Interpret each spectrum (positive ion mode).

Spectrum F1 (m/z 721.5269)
mz:680.4603 ab:14
mz:641.4379 ab:13
mz:622.4134 ab:19
mz:621.4109 ab:15
mz:563.3833 ab:24 [C33H56O5P+]
mz:496.3282 ab:11
mz:467.3001 ab:13 [C25H44N2O4P+]
mz:438.2562 ab:22
mz:233.1767 ab:22
mz:185.0714 ab:13
mz:184.0739 ab:100 [C5H15NO4P+]
mz:175.1348 ab:25
mz:99.0800 ab:20 [C6H11O+]
mz:81.0713 ab:11 [C6H9+]
ID: Best ion formula, uncertain: C41H74N2O6P+. RT = 8.0 min

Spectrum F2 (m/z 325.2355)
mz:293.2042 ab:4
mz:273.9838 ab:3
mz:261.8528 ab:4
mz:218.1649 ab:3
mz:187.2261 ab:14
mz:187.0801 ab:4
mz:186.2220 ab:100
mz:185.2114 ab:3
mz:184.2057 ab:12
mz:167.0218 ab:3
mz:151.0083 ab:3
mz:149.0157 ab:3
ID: Best ion formula, uncertain: C19H33O4+. This scan alone may not settle the call. Much of the strong signal is not assigned to this ion. RT = 4.5 min

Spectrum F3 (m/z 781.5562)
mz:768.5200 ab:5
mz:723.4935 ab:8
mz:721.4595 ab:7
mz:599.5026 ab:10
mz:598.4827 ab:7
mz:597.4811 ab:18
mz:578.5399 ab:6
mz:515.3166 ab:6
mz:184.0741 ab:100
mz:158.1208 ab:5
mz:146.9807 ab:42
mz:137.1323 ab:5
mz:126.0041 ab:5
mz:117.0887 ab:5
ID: A weak lead: PC 36:5, C44H78NO8P, [M+H]+. What was isolated is the M+1 isotope of that ion. RT = 7.5 min

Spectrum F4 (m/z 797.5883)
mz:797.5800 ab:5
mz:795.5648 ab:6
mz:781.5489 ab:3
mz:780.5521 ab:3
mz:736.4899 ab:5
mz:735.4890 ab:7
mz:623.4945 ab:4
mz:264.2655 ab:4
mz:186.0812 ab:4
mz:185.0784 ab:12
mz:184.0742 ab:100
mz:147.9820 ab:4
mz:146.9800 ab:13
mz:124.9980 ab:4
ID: Best ion formula, uncertain: C45H83NO8P+. RT = 6.4 min

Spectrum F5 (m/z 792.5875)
mz:789.6058 ab:2
mz:780.5524 ab:3
mz:611.4760 ab:2
mz:601.5167 ab:2
mz:597.4795 ab:3
mz:575.5011 ab:2
mz:186.0689 ab:2
mz:185.0761 ab:10
mz:184.0740 ab:100 [C5H15NO4P+]
mz:146.9832 ab:10 [C4H4O4P+]
mz:125.0013 ab:4 [C2H6O4P+]
mz:86.0952 ab:3
ID: C46H83NO7P+; most likely C46H84NO8P as [M+H-H2O]+. No structure assigned. RT = 6.0 min

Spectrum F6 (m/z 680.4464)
mz:680.4440 ab:9 [C34H67NO10P+ (precursor)]
mz:678.6032 ab:5
mz:678.4798 ab:6
mz:677.4936 ab:9
mz:664.6002 ab:6
mz:622.0181 ab:6
mz:300.2897 ab:7 [C18H38NO2+]
mz:286.2281 ab:6
mz:282.2770 ab:11 [C18H36NO+]
mz:265.2675 ab:7
mz:253.2861 ab:4
mz:185.0771 ab:13
mz:184.0740 ab:100 [C5H15NO4P+]
mz:124.9953 ab:5
ID: A weak lead: PC 26:1;O2, C34H66NO10P, [M+H]+. RT = 5.2 min

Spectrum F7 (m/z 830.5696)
mz:830.5699 ab:21 [C48H81NO8P+ (precursor)]
mz:827.5153 ab:11
mz:773.5031 ab:12
mz:771.4916 ab:30 [C45H72O8P+ (C3H9N lost)]
mz:651.5090 ab:11
mz:650.6487 ab:12
mz:650.5238 ab:22 [C39H73NO4P+]
mz:649.5119 ab:14
mz:648.5065 ab:24
mz:647.5037 ab:34
mz:310.3113 ab:11 [C20H40NO+]
mz:184.0748 ab:100
mz:146.9814 ab:35
mz:86.1012 ab:15
ID: A weak lead: PC 40:8, C48H80NO8P, [M+H]+. RT = 6.2 min

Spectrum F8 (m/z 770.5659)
mz:768.5547 ab:15
mz:721.4809 ab:4
mz:710.4818 ab:6
mz:709.4775 ab:13
mz:587.5037 ab:4 [C38H67O4+]
mz:586.4927 ab:6 [C34H69NO4P+]
mz:585.4835 ab:17 [C38H65O4+]
mz:564.4990 ab:5 [C35H66NO4+]
mz:563.4998 ab:11
mz:185.0756 ab:5
mz:184.0742 ab:100 [C5H15NO4P+]
mz:164.9948 ab:4 [C4H6O5P+]
mz:146.9825 ab:56
mz:86.0970 ab:4 [C5H12N+]
ID: Best ion formula, uncertain: C43H81NO8P+. RT = 5.6 min

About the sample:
Organism: Mus musculus
Instrument: impact
Study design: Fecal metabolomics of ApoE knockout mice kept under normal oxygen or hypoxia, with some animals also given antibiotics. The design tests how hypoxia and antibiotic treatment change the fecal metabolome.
Genotype: ApoE knockout
Material: feces
Title: ApoE-Knockout Mice Hypoxia Antibiotics
Accession: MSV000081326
